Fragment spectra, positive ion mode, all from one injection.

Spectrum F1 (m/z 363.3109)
363.313 3 C20H43O5+ (precursor)
348.055 10
249.127 4
221.132 4
195.123 13 C8H19O5+
177.112 5
151.097 4
149.023 100
133.086 26
123.117 3
121.101 3
109.101 5 C8H13+
107.085 3
107.070 5 C4H11O3+
99.117 7 C7H15+
95.086 7 C7H11+
89.060 80
85.101 15 C6H13+
81.070 6 C6H9+
C20H43O5+; most likely C20H42O5 as [M+H]+. No structure assigned. Likely class: Organooxygen compounds. Eluted at 11.4 min.
Chance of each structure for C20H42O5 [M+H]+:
3,6,9,12-Tetraoxatetracosan-1-ol, CCCCCCCCCCCCOCCOCCOCCOCCO (21%)
2-[2-[2-[2-(3-methylundecoxy)ethoxy]ethoxy]ethoxy]ethanol, CCCCCCCCC(C)CCOCCOCCOCCOCCO (5%)
other (74%)

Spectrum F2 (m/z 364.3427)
347.316 15 C20H43O4+
151.097 62 C6H15O4+
133.086 27
107.070 7 C4H11O3+
97.101 3
89.060 100
85.101 16 C6H13+
Tentatively 2-[2-(2-tetradecoxyethoxy)ethoxy]ethanol, CCCCCCCCCCCCCCOCCOCCOCCO or a related isomer (C20H42O4, [M+NH4]+). Eluted at 11.4 min.
Chance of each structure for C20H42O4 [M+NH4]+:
2-[2-(2-tetradecoxyethoxy)ethoxy]ethanol, CCCCCCCCCCCCCCOCCOCCOCCO (61%)
other (39%)

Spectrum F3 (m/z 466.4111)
449.383 25 C25H53O6+
366.338 6 C23H44NO2+
336.411 4
280.928 4
239.149 22 C10H23O6+
195.124 5 C8H19O5+
177.112 12
175.112 4 C12H15O+
151.097 5 C6H15O4+
133.086 58
123.080 6 C8H11O+
111.117 6 C8H15+
109.102 5 C8H13+
107.070 4 C4H11O3+
97.101 11 C7H13+
95.086 7 C7H11+
89.060 100
87.045 5 C4H7O2+
85.101 18 C6H13+
83.086 6 C6H11+
Tentatively CCCCCCCCCCCCCCCOCCOCCOCCOCCOCCO or a related isomer (C25H52O6, [M+NH4]+). Eluted at 11.6 min.
Chance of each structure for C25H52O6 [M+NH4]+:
CCCCCCCCCCCCCCCOCCOCCOCCOCCOCCO (53%)
other (47%)

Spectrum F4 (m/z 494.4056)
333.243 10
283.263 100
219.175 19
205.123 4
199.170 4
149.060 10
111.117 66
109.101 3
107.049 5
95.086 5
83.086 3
The ion is C26H56NO7+. Much of the strong signal is not assigned to this ion. Eluted at 11.5 min.

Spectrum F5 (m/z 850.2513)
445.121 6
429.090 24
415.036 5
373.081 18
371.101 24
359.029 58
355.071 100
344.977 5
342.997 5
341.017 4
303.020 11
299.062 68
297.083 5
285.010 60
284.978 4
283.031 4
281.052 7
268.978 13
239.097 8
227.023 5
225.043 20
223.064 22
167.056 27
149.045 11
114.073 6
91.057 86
Likely siloxane background ion. Eluted at 11.5 min.

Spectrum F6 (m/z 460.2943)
363.311 100 C20H43O5+
257.248 5 C16H33O2+
195.123 41 C8H19O5+
177.112 11 C8H17O4+
151.097 6 C6H15O4+
133.086 40 C6H13O3+
107.070 7 C4H11O3+
89.060 93 C4H9O2+
85.101 14 C6H13+
Likely CCCCCCCCCCCCOCCOCCOCCOCCOS(=O)(=O)O or a close isomer (C20H42O8S, [M+NH4]+). Eluted at 11.5 min.
Chance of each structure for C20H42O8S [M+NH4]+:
CCCCCCCCCCCCOCCOCCOCCOCCOS(=O)(=O)O (75%)
other (25%)

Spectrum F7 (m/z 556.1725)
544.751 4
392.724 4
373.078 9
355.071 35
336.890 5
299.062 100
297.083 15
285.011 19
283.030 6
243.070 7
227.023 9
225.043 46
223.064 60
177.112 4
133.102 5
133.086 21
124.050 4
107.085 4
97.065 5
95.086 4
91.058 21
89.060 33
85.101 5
Likely siloxane background ion. Eluted at 11.6 min.

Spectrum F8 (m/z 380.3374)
363.313 29
339.159 13
257.247 5
195.122 34 C8H19O5+
184.206 3
177.112 10
170.190 5 C11H24N+
163.147 4
151.097 6 C6H15O4+
142.939 5
142.159 7
137.133 4
133.086 39
123.117 4
121.101 5 C9H13+
113.133 3
111.117 4 C8H15+
109.101 12 C8H13+
107.070 8 C4H11O3+
97.101 5 C7H13+
97.065 5 C6H9O+
95.086 19 C7H11+
89.060 100
87.044 4
85.101 16 C6H13+
83.086 9 C6H11+
81.070 12 C6H9+
Likely 3,6,9,12-Tetraoxatetracosan-1-ol, CCCCCCCCCCCCOCCOCCOCCOCCO or a close isomer (C20H42O5, [M+NH4]+). Eluted at 11.4 min.
Chance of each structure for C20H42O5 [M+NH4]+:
3,6,9,12-Tetraoxatetracosan-1-ol, CCCCCCCCCCCCOCCOCCOCCOCCO (80%)
2-[2-[2-[2-(3-methylundecoxy)ethoxy]ethoxy]ethoxy]ethanol, CCCCCCCCC(C)CCOCCOCCOCCOCCO (6%)
other (14%)

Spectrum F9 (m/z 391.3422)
391.343 5 C22H47O5+ (precursor)
279.139 4
209.202 12
195.123 13 C8H19O5+
177.112 5
167.034 8
151.097 4 C6H15O4+
149.023 100
133.086 27
107.070 6 C4H11O3+
97.101 4
95.086 3
89.060 82
85.101 15 C6H13+
The ion is C22H47O5+. Eluted at 11.4 min.

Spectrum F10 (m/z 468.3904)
459.875 3
451.365 13
293.174 3
283.175 11 C12H27O7+
257.247 5 C16H33O2+
237.113 7
209.117 6 C12H17O3+
177.112 14
175.148 4 C13H19+
133.086 44
109.102 3
107.086 3
97.102 6 C7H13+
95.086 4 C7H11+
89.060 100
87.045 4
85.101 16 C6H13+
83.086 4 C6H11+
81.070 4
C24H54NO7+; most likely C24H50O7 as [M+NH4]+. No structure assigned. Eluted at 11.6 min.
Chance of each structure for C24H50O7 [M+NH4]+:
Hexaethylene glycol monododecyl ether, CCCCCCCCCCCCOCCOCCOCCOCCOCCOCCO (38%)
CCCCCCCCCCC(C)OCCOCCOCCOCCOCCOCCO (in silico) (5%)
other (57%)

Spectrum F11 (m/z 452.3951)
435.369 23 C24H51O6+
285.281 6
239.149 22 C10H23O6+
195.123 4
177.112 12
151.097 4
133.086 59
111.117 4
107.071 4
97.101 5 C7H13+
89.060 100
85.101 17 C6H13+
83.086 4
Tentatively CCCCCCCCCCCCCCOCCOCCOCCOCCOCCO or a related isomer (C24H50O6, [M+NH4]+). Eluted at 11.4 min.
Chance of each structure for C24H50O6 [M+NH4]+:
CCCCCCCCCCCCCCOCCOCCOCCOCCOCCO (54%)
other (46%)

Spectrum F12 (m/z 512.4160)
495.389 12 C26H55O8+
327.202 5 C14H31O8+
257.248 9 C16H33O2+
237.113 4
177.112 18 C8H17O4+
133.086 56 C6H13O3+
123.117 3
117.091 5 C6H13O2+
111.117 4 C8H15+
97.102 5 C7H13+
95.085 7 C7H11+
89.060 100 C4H9O2+
87.044 5 C4H7O2+
85.101 16 C6H13+
83.086 4 C6H11+
81.070 4 C6H9+
Tentatively Dodecylheptaglycol, CCCCCCCCCCCCOCCOCCOCCOCCOCCOCCOCCO or a related isomer (C26H54O8, [M+NH4]+). Likely class: Organooxygen compounds. Eluted at 11.7 min.
Chance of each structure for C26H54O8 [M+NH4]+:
Dodecylheptaglycol, CCCCCCCCCCCCOCCOCCOCCOCCOCCOCCOCCO (70%)
other (30%)

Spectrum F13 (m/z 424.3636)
409.310 9
407.338 25 C22H47O6+
368.272 16
367.263 4
353.248 18
312.210 4
297.184 6
257.248 6
239.149 20 C10H23O6+
219.175 30 C15H23O+
206.167 12 C14H22O+•
203.144 17 C14H19O+
191.143 35 C13H19O+
177.112 8
133.086 51
109.101 3
107.070 4
97.101 6 C7H13+
95.085 5 C7H11+
89.060 100
85.101 21 C6H13+
Likely Laureth-5, CCCCCCCCCCCCOCCOCCOCCOCCOCCO or a close isomer (C22H46O6, [M+NH4]+). Eluted at 11.6 min.
Chance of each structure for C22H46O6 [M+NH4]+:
Laureth-5, CCCCCCCCCCCCOCCOCCOCCOCCOCCO (76%)
other (24%)

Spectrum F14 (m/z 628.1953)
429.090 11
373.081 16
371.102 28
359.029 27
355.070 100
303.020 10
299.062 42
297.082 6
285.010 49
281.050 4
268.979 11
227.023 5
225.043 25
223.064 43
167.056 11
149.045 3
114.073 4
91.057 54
Likely siloxane background ion. Eluted at 11.5 min.

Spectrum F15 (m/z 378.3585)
361.333 10 C21H45O4+
151.097 63 C6H15O4+
133.086 18
107.070 6 C4H11O3+
97.065 4 C6H9O+
89.060 100
87.044 6 C4H7O2+
85.101 19 C6H13+
Tentatively 2-[2-(2-pentadecoxyethoxy)ethoxy]ethanol, CCCCCCCCCCCCCCCOCCOCCOCCO or a related isomer (C21H44O4, [M+NH4]+). Eluted at 11.7 min.
Chance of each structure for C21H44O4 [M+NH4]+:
2-[2-(2-pentadecoxyethoxy)ethoxy]ethanol, CCCCCCCCCCCCCCCOCCOCCOCCO (65%)
other (35%)

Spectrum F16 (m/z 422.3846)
405.357 23 C23H49O5+
195.123 35 C8H19O5+
177.112 10
151.096 7 C6H15O4+
133.086 41
107.071 8 C4H11O3+
97.101 4
89.060 100
85.101 16 C6H13+
83.086 4
Tentatively 2-[2-[2-(2-pentadecoxyethoxy)ethoxy]ethoxy]ethanol, CCCCCCCCCCCCCCCOCCOCCOCCOCCO or a related isomer (C23H48O5, [M+NH4]+). Eluted at 11.6 min.
Chance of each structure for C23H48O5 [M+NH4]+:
2-[2-[2-(2-pentadecoxyethoxy)ethoxy]ethoxy]ethanol, CCCCCCCCCCCCCCCOCCOCCOCCOCCO (69%)
other (31%)

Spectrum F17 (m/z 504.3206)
407.337 99 C22H47O6+
301.274 6 C18H37O3+
257.248 8 C16H33O2+
239.149 27 C10H23O6+
184.170 4
177.112 11 C8H17O4+
151.097 4
133.086 58 C6H13O3+
111.117 4 C8H15+
107.071 3
97.101 5 C7H13+
89.060 100 C4H9O2+
85.101 17 C6H13+
Likely C12-alkyl-5-ethoxy-sulfate, CCCCCCCCCCCCOCCOCCOCCOCCOCCOS(=O)(=O)O or a close isomer (C22H46O9S, [M+NH4]+). Eluted at 11.5 min.
Chance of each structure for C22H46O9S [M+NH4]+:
C12-alkyl-5-ethoxy-sulfate, CCCCCCCCCCCCOCCOCCOCCOCCOCCOS(=O)(=O)O (74%)
other (26%)

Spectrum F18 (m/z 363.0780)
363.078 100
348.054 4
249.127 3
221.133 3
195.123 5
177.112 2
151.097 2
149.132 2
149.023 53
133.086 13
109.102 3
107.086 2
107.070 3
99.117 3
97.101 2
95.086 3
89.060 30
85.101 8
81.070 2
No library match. No confident formula. Small ions: 133.086 C6H13O3+, 109.102 C8H13+, 99.117 C7H15+, 95.086 C7H11+, 89.060 C4H9O2+, 85.101 C6H13+. Often a marker: 133.086 (polyethylene glycol unit), 89.060 (polyethylene glycol unit); isomers are possible. Eluted at 11.5 min.

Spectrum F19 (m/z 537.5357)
537.535 7 C34H69N2O2+ (precursor)
299.306 23 C18H39N2O+
282.280 100 C18H36NO+
281.296 31 C18H37N2+
Likely N-[2-(hexadecanoylamino)ethyl]hexadecanamide, CCCCCCCCCCCCCCCC(=O)NCCNC(=O)CCCCCCCCCCCCCCC or a close isomer (C34H68N2O2, [M+H]+). Likely class: Fatty Acyls. Eluted at 11.6 min.
Chance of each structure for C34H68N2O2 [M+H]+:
N-[2-(hexadecanoylamino)ethyl]hexadecanamide, CCCCCCCCCCCCCCCC(=O)NCCNC(=O)CCCCCCCCCCCCCCC (73%)
2-hexyl-N-[2-(2-hexyldecanoylamino)ethyl]decanamide, CCCCCCCCC(CCCCCC)C(=O)NCCNC(=O)C(CCCCCC)CCCCCCCC (4%)
other (23%)

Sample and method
Source given for the study: environmental samples
Mass spectrometer: Q Exactive
Study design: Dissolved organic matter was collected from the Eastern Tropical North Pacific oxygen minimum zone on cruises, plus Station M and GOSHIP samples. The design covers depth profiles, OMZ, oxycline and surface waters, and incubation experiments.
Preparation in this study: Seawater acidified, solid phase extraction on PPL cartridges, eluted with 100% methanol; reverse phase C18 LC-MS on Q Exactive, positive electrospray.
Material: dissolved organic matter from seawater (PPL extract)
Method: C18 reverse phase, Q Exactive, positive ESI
Extract: solid phase extraction (PPL), methanol
Dataset: Lab ETNP 2017 and 2018
